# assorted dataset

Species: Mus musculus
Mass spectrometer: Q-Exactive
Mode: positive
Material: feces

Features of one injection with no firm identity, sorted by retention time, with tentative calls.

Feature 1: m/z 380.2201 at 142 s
72.0812 13 C4H10N+
74.0604 23 C3H8NO+
84.0810 14 C5H10N+
86.0966 100 C5H12N+
120.0812 21 C8H10N+
142.1232 21 C8H16NO+
166.0867 20 C9H12NO2+
187.1448 92 C9H19N2O2+
215.1394 32 C10H19N2O3+
267.1343 20 C13H19N2O4+
Annotation: Tentatively Thr-Ile-Phe, CCC(C)C(NC(=O)C(N)C(C)O)C(=O)NC(Cc1ccccc1)C(=O)O or a related isomer (C19H29N3O5, [M+H]+). Estimated probability 0.52.
Ranked candidates for C19H29N3O5 [M+H]+: 0.44 Thr-Ile-Phe, CCC(C)C(NC(=O)C(N)C(C)O)C(=O)NC(Cc1ccccc1)C(=O)O; 0.07 Thr-Leu-Phe, CC(C)CC(NC(=O)C(N)C(C)O)C(=O)NC(Cc1ccccc1)C(=O)O; 0.49 something else

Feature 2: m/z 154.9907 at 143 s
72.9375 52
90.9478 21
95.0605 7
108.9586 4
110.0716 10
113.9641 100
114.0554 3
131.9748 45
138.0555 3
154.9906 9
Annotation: Likely inorganic or metal-containing ion. Estimated probability 0.80.

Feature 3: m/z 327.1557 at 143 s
84.0810 34 C5H10N+
86.0966 47 C5H12N+
114.0666 58
116.0710 38 C5H10NO2+
222.1128 49 C12H16NO3+
224.1284 47 C12H18NO3+
250.1077 100 C13H16NO4+ (loss of C2H7NO2)
267.1343 43 C13H19N2O4+ (loss of C2H4O2)
274.1077 49 C15H16NO4+ (loss of 2 H2O + NH3)
292.1184 91 C15H18NO5+ (loss of H2O + NH3)
Annotation: Ion formula probably C15H23N2O6+. Estimated probability 0.52.

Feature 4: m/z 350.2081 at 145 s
70.0655 10 C4H8N+
72.0811 7 C4H10N+
84.0810 10 C5H10N+
86.0966 100 C5H12N+
120.0812 35 C8H10N+
157.1338 61 C8H17N2O+
166.0866 29 C9H12NO2+
185.1291 30 C9H17N2O2+
191.1186 7 C11H15N2O+
237.1236 11 C12H17N2O3+
Annotation: Likely Ile-Ala-Phe, CCC(C)C(N)C(=O)NC(C)C(=O)NC(Cc1ccccc1)C(=O)O or a close isomer (C18H27N3O4, [M+H]+). Estimated probability 0.70.
Ranked candidates for C18H27N3O4 [M+H]+: 0.70 Ile-Ala-Phe, CCC(C)C(N)C(=O)NC(C)C(=O)NC(Cc1ccccc1)C(=O)O; 0.06 Leu-Ala-Phe, CC(C)CC(N)C(=O)NC(C)C(=O)NC(Cc1ccccc1)C(=O)O; 0.24 something else

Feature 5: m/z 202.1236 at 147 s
60.0449 1 C2H6NO+
84.0446 1 C4H6NO+
86.0967 4 C5H12N+
126.0555 3
138.0557 2
139.9829 2
162.0552 2
174.0919 26 C11H12NO+ (loss of C2H4)
175.0951 3
202.1236 100 C13H16NO+ (precursor)
Annotation: Ion C13H16NO+, likely [M+H]+ of C13H15NO; structure open. Estimated probability 0.79.

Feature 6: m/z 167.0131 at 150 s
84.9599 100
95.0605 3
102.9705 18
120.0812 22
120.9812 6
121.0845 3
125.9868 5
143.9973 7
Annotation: Reads as calcium adduct ion (CaC5H7N2O2+). Estimated probability 0.86.

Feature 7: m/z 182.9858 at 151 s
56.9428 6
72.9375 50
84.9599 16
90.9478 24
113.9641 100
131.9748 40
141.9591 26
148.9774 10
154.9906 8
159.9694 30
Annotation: Likely inorganic or metal-containing ion. Estimated probability 0.80.

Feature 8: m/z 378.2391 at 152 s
72.0811 34 C4H10N+
86.0966 100 C5H12N+
87.1000 6
120.0812 27 C8H10N+
166.0866 6 C9H12NO2+
185.1656 58 C10H21N2O+
186.1689 7
213.1604 21 C11H21N2O2+
233.1652 12 C14H21N2O+
291.1958 6 C18H27O3+ (loss of C2H5N3O)
Annotation: Tentatively Val-Ile-Phe, CCC(C)C(NC(=O)C(N)C(C)C)C(=O)NC(Cc1ccccc1)C(=O)O or a related isomer (C20H31N3O4, [M+H]+). Class: Polypeptides. Estimated probability 0.52.
Ranked candidates for C20H31N3O4 [M+H]+: 0.19 Val-Leu-Phe, CC(C)CC(NC(=O)C(N)C(C)C)C(=O)NC(Cc1ccccc1)C(=O)O; 0.08 Val-Ile-Phe, CCC(C)C(NC(=O)C(N)C(C)C)C(=O)NC(Cc1ccccc1)C(=O)O; 0.73 something else

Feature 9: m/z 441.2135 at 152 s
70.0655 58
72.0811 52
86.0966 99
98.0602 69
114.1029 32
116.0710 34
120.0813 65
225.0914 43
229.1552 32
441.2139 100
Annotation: Formula candidates: C23H29N4O5+ 0.81. If right, neutral C23H28N4O5, [M+H]+. Under C23H29N4O5+: fragments: 229.1552 C11H21N2O3+, 225.0914 C15H13O2+, 120.0813 C8H10N+, 116.0710 C5H10NO2+, 114.1029 C5H12N3+, 98.0602 C5H8NO+, 86.0966 C5H12N+, 72.0811 C4H10N+, 70.0655 C4H8N+.

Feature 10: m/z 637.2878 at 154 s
140.0712 42 C7H10NO2+
148.0761 25 C9H10NO+
164.0708 68 C9H10NO2+
166.0866 97 C9H12NO2+
311.1394 100 C18H19N2O3+
312.1450 32
313.1551 35 C18H21N2O3+
337.1187 30 C19H17N2O4+
452.2186 93 C25H30N3O5+
453.2218 30
Annotation: Ion formula probably C33H41N4O9+. Estimated probability 0.74.

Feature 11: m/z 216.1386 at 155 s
72.0812 9 C4H10N+
84.0810 5 C5H10N+
151.9376 10
173.0842 5
176.9724 14
188.1078 8 C12H14NO+ (loss of C2H4)
194.9836 5
201.1157 86 C13H15NO+•
202.1190 14
216.1387 100 C14H18NO+ (precursor)
Annotation: Ion C14H18NO+, likely [M+H]+ of C14H17NO; structure open. Estimated probability 0.85.
Ranked candidates for C14H17NO [M+H]+: 0.06 6-methoxy-4a-methyl-1,2,3,4-tetrahydrocarbazole, COc1ccc2c(c1)C1(C)CCCCC1=N2; 0.05 7-methoxy-9-methyl-1,2,3,4-tetrahydrocarbazole, COc1ccc2c3c(n(C)c2c1)CCCC3; 0.05 8-methoxy-5-methyl-2,3,4,9-tetrahydro-1H-carbazole, COc1ccc(C)c2c3c([nH]c12)CCCC3; 0.04 COc1cc2c3c(c1)c(C)c(C)n3CCC2; 0.04 8-methoxy-9-methyl-1,2,3,4-tetrahydrocarbazole, COc1cccc2c3c(n(C)c12)CCCC3; 0.76 something else

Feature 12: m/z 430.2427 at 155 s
70.0655 42 C4H8N+
72.0812 38 C4H10N+
84.0810 32 C5H10N+
86.0966 100 C5H12N+
120.0812 30 C8H10N+
123.1172 24 C9H15+
159.0654 24 C7H11O4+
216.1234 87 C10H18NO4+
273.1238 56
430.2464 27 C21H36NO8+ (precursor)
Annotation: Tentatively COC(=O)CCC(=O)OCCN1C(C)(C)CC(OC(=O)CCC(=O)OC)CC1(C)C (C21H35NO8, [M+H]+). This scan alone may not settle the call. Estimated probability 0.65.
Ranked candidates for C21H35NO8 [M+H]+: 0.65 COC(=O)CCC(=O)OCCN1C(C)(C)CC(OC(=O)CCC(=O)OC)CC1(C)C; 0.35 something else

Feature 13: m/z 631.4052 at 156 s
70.0655 25 C4H8N+
72.0811 72 C4H10N+
86.0966 100 C5H12N+
102.0551 11 C4H8NO2+
120.0812 69 C8H10N+
129.1028 12 C6H13N2O+
136.0763 15 C8H10NO+
173.0926 14 C7H13N2O3+
185.1655 35 C10H21N2O+
213.1604 22 C11H21N2O2+
Annotation: Tentatively CC(C)CC(N)C(=O)NC(C(=O)NC(C(=O)NC(C(=O)NC(CO)C(=O)NC(CC(C)C)C(=O)O)C(C)C)C(C)O)C(C)C or a related isomer (C29H54N6O9, [M+H]+). Estimated probability 0.50.

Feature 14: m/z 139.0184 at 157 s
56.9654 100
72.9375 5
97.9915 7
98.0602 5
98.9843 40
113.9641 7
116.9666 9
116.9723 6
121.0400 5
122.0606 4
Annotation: Likely inorganic or metal-containing ion. This scan alone may not settle the call. Estimated probability 0.78.

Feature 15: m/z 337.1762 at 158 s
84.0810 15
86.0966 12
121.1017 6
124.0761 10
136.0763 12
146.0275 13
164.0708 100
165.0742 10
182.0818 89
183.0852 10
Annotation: By mass alone: 136.0763 C8H10NO+, 124.0761 C7H10NO+, 121.1017 C9H13+, 86.0966 C5H12N+, 84.0810 C5H10N+. Formula candidates: C17H25N2O5+ 0.39.

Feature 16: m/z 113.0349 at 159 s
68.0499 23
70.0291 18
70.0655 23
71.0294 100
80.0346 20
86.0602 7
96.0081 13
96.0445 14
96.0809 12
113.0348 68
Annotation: The ion is C4H5N2O2+. Some main peaks are unassigned, so the spectrum may be mixed.

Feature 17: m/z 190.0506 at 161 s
105.9632 8
116.9666 4
121.9666 7
128.0198 6
139.9828 5
146.0605 9 C9H8NO+ (loss of CO2)
162.0552 100 C9H8NO2+ (loss of CO)
163.0585 10
167.9774 11
190.0506 87 C10H8NO3+ (precursor)
Annotation: Likely Kynurenic acid, O=C(O)c1cc(=O)c2ccccc2[nH]1 (C10H7NO3, [M+H]+). This scan alone may not settle the call. Estimated probability 0.76.
Ranked candidates for C10H7NO3 [M+H]+: 0.76 Kynurenic acid, O=C(O)c1cc(=O)c2ccccc2[nH]1; 0.24 something else

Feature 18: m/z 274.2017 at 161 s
57.0704 15 C4H9+
81.0701 21 C6H9+
84.0810 14 C5H10N+
95.0857 16 C7H11+
102.0552 41 C4H8NO2+
116.0710 62 C5H10NO2+
161.1330 17 C12H17+
179.1438 15 C12H19O+ (loss of C2H9NO3)
214.1808 78 C12H24NO2+ (loss of C2H4O2)
274.2018 100 C14H28NO4+ (precursor)
Annotation: Tentatively CCCCCC(CC)NC(C(=O)O)C(C)OC(C)=O (C14H27NO4, [M+H]+). Estimated probability 0.54.
Ranked candidates for C14H27NO4 [M+H]+: 0.54 CCCCCC(CC)NC(C(=O)O)C(C)OC(C)=O; 0.14 3-[2-carboxyethyl(2-ethylhexyl)amino]propanoic acid, CCCCC(CC)CN(CCC(=O)O)CCC(=O)O; 0.08 3-[2-carboxyethyl(octyl)amino]propanoic acid, CCCCCCCCN(CCC(=O)O)CCC(=O)O; 0.07 CCCCCC(CC)NC(CCCC(=O)O)C(=O)O; 0.17 something else

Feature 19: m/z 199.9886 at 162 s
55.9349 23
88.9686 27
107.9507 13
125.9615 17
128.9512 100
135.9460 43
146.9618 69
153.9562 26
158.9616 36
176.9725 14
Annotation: Likely inorganic or metal-containing ion. Estimated probability 0.80.

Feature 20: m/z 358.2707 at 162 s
84.0810 3
85.0286 3
86.0966 100 C5H12N+
87.1000 5
93.0700 3
95.0857 3
199.1814 40 C11H23N2O+
200.1848 5
227.1757 15 C12H23N2O2+
245.1863 6 C12H25N2O3+
Annotation: Ion C18H36N3O4+, likely [M+H]+ of C18H35N3O4; structure open. Estimated probability 0.95.
Ranked candidates for C18H35N3O4 [M+H]+: 0.15 Leu-leu-leu, CC(C)CC(N)C(=O)NC(CC(C)C)C(=O)NC(CC(C)C)C(=O)O; 0.04 Ile-Ile-Ile, CCC(C)C(N)C(=O)NC(C(=O)NC(C(=O)O)C(C)CC)C(C)CC; 0.81 something else

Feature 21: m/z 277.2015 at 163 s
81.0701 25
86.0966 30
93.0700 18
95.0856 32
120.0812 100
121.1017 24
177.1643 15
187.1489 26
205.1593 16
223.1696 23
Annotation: Neutral losses: 3 H2O to 223.1696. By mass alone: 120.0812 C8H10N+, 86.0966 C5H12N+. Possible markers: 120.0812 (phenylalanine immonium), 86.0966 (leucine or isoleucine immonium).

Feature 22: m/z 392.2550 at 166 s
86.0966 100 C5H12N+
87.0999 5
120.0812 34 C8H10N+
159.0918 4
166.0865 4
199.1813 26 C11H23N2O+
227.1757 10 C12H23N2O2+
233.1651 17 C14H21N2O+
261.1599 5 C15H21N2O2+
279.1706 9 C15H23N2O3+
Annotation: Tentatively Leu-Ile-Phe, CCC(C)C(NC(=O)C(N)CC(C)C)C(=O)NC(Cc1ccccc1)C(=O)O or a related isomer (C21H33N3O4, [M+H]+). Estimated probability 0.52.
Ranked candidates for C21H33N3O4 [M+H]+: 0.14 Leu-Leu-Phe, CC(C)CC(N)C(=O)NC(CC(C)C)C(=O)NC(Cc1ccccc1)C(=O)O; 0.05 Ile-Leu-Phe, CCC(C)C(N)C(=O)NC(CC(C)C)C(=O)NC(Cc1ccccc1)C(=O)O; 0.04 Ile-Ile-Phe, CCC(C)C(N)C(=O)NC(C(=O)NC(Cc1ccccc1)C(=O)O)C(C)CC; 0.03 Leu-Ile-Phe, CCC(C)C(NC(=O)C(N)CC(C)C)C(=O)NC(Cc1ccccc1)C(=O)O; 0.74 something else

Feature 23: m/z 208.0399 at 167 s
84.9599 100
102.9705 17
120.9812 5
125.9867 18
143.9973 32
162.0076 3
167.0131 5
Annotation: Reads as calcium adduct ion (CaC7H10N3O2+). Estimated probability 0.80.

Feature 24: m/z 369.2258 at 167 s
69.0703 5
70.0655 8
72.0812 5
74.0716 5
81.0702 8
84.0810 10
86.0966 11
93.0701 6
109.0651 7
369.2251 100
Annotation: By mass alone: 109.0651 C7H9O+, 93.0701 C7H9+, 86.0966 C5H12N+, 84.0810 C5H10N+, 81.0702 C6H9+, 74.0716 C2H8N3+, 72.0812 C4H10N+, 70.0655 C4H8N+, 69.0703 C5H9+. Possible markers: 86.0966 (leucine or isoleucine immonium), 84.0810 (lysine or pipecolate immonium), 70.0655 (proline immonium). Formula candidates: C16H29N6O4+ 0.48.

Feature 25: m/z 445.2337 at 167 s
72.0811 69 C4H10N+
86.0966 35 C5H12N+
120.0812 13 C8H10N+
137.0603 48 C8H9O2+
179.0708 18 C10H11O3+
250.1441 100 C14H20NO3+
251.1475 16
267.1706 70 C14H23N2O3+
268.1743 12
445.2339 18 C24H33N2O6+ (precursor)
Annotation: Tentatively JBIR-94, COc1cc(CCC(=O)NCCCCNC(=O)CCc2ccc(O)c(OC)c2)ccc1O (C24H32N2O6, [M+H]+). Estimated probability 0.67.
Ranked candidates for C24H32N2O6 [M+H]+: 0.67 JBIR-94, COc1cc(CCC(=O)NCCCCNC(=O)CCc2ccc(O)c(OC)c2)ccc1O; 0.33 something else

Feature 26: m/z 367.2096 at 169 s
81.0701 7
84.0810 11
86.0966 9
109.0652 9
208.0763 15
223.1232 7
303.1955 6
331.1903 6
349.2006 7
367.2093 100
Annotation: Neutral losses: H2O to 349.2006. By mass alone: 109.0652 C7H9O+, 86.0966 C5H12N+, 84.0810 C5H10N+, 81.0701 C6H9+. Possible markers: 86.0966 (leucine or isoleucine immonium), 84.0810 (lysine or pipecolate immonium).

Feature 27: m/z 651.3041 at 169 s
70.0655 27 C4H8N+
86.0966 65 C5H12N+
140.0712 42 C7H10NO2+
166.0866 73 C9H12NO2+
337.1187 100 C19H17N2O4+
338.1251 48 C16H20NO7+
339.1344 46 C19H19N2O4+
369.1450 26 C20H21N2O5+
371.1605 25 C20H23N2O5+
478.1978 45 C26H28N3O6+
Annotation: Ion C34H43N4O9+, likely [M+H]+ of C34H42N4O9; structure open. Estimated probability 0.86.

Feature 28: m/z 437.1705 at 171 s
70.0655 19 C4H8N+
72.0811 100 C4H10N+
84.0810 23 C5H10N+
86.0966 42 C5H12N+
120.0812 14 C8H10N+
378.0976 95 C21H16NO6+ (loss of C3H9N)
379.1010 24
420.1447 84 C24H22NO6+ (loss of NH3)
421.1474 23
437.1714 52 C24H25N2O6+ (precursor)
Annotation: Ion formula probably C24H25N2O6+. Estimated probability 0.82.

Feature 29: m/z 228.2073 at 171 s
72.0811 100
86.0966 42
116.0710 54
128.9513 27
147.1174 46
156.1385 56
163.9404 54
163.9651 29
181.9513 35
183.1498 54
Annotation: Ion formula probably C12H26N3O+. This spectrum alone may not be enough to confirm it.

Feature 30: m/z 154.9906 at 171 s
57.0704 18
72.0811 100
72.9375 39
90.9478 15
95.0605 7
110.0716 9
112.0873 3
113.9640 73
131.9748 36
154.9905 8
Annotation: Reads as iron adduct ion (FeC4H7N2O+). Estimated probability 0.94.

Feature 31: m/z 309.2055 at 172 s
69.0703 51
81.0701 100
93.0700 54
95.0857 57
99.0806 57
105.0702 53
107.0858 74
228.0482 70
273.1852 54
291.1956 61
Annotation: Neutral losses: H2O to 291.1956, 2 H2O to 273.1852. By mass alone: 107.0858 C8H11+, 105.0702 C8H9+, 99.0806 C6H11O+, 95.0857 C7H11+, 93.0700 C7H9+, 81.0701 C6H9+, 69.0703 C5H9+.

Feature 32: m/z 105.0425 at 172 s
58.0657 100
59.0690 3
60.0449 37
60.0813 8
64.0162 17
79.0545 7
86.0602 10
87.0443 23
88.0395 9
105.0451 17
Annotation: The ion is C4H6N2Na+. This ion alone may not settle the call. Some main peaks are unassigned, so the spectrum may be mixed.

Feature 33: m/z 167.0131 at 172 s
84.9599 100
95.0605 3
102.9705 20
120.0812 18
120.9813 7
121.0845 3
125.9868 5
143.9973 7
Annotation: Reads as calcium adduct ion (CaC5H7N2O2+). Estimated probability 0.86.

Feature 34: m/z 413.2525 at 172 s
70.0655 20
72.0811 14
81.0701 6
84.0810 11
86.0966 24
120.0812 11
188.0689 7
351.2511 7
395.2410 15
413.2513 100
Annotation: By mass alone: 120.0812 C8H10N+, 86.0966 C5H12N+, 84.0810 C5H10N+, 81.0701 C6H9+, 72.0811 C4H10N+, 70.0655 C4H8N+. Possible markers: 120.0812 (phenylalanine immonium), 86.0966 (leucine or isoleucine immonium), 84.0810 (lysine or pipecolate immonium).
